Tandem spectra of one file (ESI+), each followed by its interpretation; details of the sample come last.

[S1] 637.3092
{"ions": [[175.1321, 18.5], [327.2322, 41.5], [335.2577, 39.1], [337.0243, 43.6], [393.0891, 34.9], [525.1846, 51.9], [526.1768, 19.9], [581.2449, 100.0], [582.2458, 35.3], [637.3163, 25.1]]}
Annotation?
Mass differences fit C4H8 to 581.2449. RT 740 s.

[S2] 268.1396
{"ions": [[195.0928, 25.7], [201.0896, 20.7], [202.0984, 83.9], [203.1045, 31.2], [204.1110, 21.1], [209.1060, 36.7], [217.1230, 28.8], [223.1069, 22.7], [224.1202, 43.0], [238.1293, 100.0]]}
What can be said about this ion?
Mass differences fit CH2O to 238.1293. RT 745 s.

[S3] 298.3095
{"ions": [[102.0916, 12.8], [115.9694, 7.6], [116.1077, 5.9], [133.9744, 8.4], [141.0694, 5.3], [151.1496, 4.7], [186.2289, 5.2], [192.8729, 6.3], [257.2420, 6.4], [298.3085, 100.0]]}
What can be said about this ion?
Tentative composition C19H40NO+. This scan alone may not settle the call. RT 777 s.

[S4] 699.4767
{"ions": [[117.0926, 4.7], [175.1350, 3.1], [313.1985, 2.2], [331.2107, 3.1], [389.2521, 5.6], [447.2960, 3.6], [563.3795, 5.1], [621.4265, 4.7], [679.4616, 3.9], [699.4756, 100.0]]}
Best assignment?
Mass differences fit C6H6 to 621.4265. RT 775 s.

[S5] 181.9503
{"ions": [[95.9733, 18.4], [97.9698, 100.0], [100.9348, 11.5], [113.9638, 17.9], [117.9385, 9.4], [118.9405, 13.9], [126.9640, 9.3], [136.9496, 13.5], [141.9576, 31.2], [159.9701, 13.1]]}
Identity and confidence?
Likely inorganic or metal-containing ion. This scan alone may not settle the call. (p = 0.78). RT 1020 s.

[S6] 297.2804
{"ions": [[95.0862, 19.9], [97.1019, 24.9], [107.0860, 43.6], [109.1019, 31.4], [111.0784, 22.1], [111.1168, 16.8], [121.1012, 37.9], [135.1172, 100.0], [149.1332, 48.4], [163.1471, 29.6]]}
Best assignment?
A weak lead: FA 18:1 methyl ester, C19H36O2, [M+H]+. (p = 0.55). RT 722 s.
Peak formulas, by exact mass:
95.0862 C7H11+
97.1019 C7H13+
107.0860 C8H11+
109.1019 C8H13+
111.1168 C8H15+
121.1012 C9H13+
135.1172 C10H15+
149.1332 C11H17+
163.1471 C12H19+

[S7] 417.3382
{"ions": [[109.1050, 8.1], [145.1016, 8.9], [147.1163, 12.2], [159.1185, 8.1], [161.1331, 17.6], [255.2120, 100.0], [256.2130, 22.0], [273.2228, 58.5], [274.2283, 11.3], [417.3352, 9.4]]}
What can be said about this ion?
[M+H]+ of C27H44O3; probably Tigogenin, CC1CCC2(OC1)OC1CC3C4CCC5CC(O)CCC5(C)C4CCC3(C)C1C2C or a near isomer. Likely class: Prenol lipids. (p = 0.88). RT 760 s.
Peak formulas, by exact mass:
145.1016 C11H13+
147.1163 C11H15+
161.1331 C12H17+
255.2120 C19H27+
273.2228 C19H29O+
417.3352 C27H45O3+ (precursor)
Possible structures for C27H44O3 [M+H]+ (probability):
Tigogenin, CC1CCC2(OC1)OC1CC3C4CCC5CC(O)CCC5(C)C4CCC3(C)C1C2C: 34%
CC1CCC2(OC1)OC1CC3C4CCC5CCC(O)CC5(C)C4CCC3(C)C1C2C: 9%
CC1=C(CCC(C)CO)OC2CC3C4CCC5CC(O)CCC5(C)C4CCC3(C)C12: 3%
none of these: 54%

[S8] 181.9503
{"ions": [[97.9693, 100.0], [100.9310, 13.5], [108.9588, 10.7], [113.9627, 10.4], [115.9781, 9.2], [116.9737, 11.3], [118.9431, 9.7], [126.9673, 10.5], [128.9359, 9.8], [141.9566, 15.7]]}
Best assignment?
Likely inorganic or metal-containing ion. (p = 0.80). RT 989 s.

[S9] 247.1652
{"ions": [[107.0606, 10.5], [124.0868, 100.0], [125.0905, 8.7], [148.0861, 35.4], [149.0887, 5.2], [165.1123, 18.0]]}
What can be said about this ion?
Tentative composition C12H19N6+. (p = 0.74). RT 974 s.
Peak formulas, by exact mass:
107.0606 C6H7N2+
124.0868 C6H10N3+
148.0861 C8H10N3+ (loss of C4H9N3)
165.1123 C8H13N4+ (loss of C4H6N2)

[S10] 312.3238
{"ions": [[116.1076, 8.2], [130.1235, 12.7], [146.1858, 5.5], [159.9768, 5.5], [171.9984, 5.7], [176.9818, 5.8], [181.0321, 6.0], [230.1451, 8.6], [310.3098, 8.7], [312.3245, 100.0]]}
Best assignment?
Tentative composition C20H42NO+. This scan alone may not settle the call. RT 792 s.

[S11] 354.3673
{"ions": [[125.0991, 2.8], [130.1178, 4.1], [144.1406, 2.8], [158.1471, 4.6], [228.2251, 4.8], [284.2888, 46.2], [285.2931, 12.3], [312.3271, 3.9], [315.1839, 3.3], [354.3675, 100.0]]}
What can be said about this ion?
Unknown. RT 833 s.

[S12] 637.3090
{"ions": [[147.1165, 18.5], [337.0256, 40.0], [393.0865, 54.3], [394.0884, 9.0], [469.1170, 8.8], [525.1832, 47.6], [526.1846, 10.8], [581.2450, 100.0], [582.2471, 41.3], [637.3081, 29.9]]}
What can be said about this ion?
Tentative composition C33H51O8P2+. (p = 0.58). RT 738 s.
Peak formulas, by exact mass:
147.1165 C11H15+
393.0865 C15H23O8P2+
469.1170 C21H27O8P2+
525.1832 C25H35O8P2+
581.2450 C29H43O8P2+ (loss of C4H8)
637.3081 C33H51O8P2+ (precursor)
Possible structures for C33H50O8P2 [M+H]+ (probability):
CC(C)(C)c1ccc(OP2(=O)OCC3(CO2)COP(=O)(Oc2ccc(C(C)(C)C)cc2C(C)(C)C)OC3)c(C(C)(C)C)c1: 47%
none of these: 53%

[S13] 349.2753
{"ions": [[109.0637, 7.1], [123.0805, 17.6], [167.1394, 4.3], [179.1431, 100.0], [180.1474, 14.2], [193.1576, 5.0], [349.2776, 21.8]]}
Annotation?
[M+H]+ of C22H36O3; a weak lead is 12,15-Epoxy-13,14-dimethyleicosa-10,12,14-trienoic acid, CCCCCc1oc(C=CCCCCCCCCC(=O)O)c(C)c1C or something close to it. (p = 0.51). RT 721 s.
Peak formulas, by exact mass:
109.0637 C7H9O+
123.0805 C8H11O+
179.1431 C12H19O+
193.1576 C13H21O+
Possible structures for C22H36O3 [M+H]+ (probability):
12,15-Epoxy-13,14-dimethyleicosa-10,12,14-trienoic acid, CCCCCc1oc(C=CCCCCCCCCC(=O)O)c(C)c1C: 30%
10-(4-octylfuran-3-yl)dec-8-enoic acid, CCCCCCCCc1cocc1CC=CCCCCCCC(=O)O: 4%
none of these: 66%

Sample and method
Organisms in the study include: Homo sapiens, Rattus norvegicus
Mass spectrometer: maXis
Preparation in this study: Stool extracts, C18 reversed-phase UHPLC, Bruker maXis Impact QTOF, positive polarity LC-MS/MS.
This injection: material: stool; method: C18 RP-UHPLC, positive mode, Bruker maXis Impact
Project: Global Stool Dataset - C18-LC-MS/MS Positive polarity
Keywords: Stool
Accession: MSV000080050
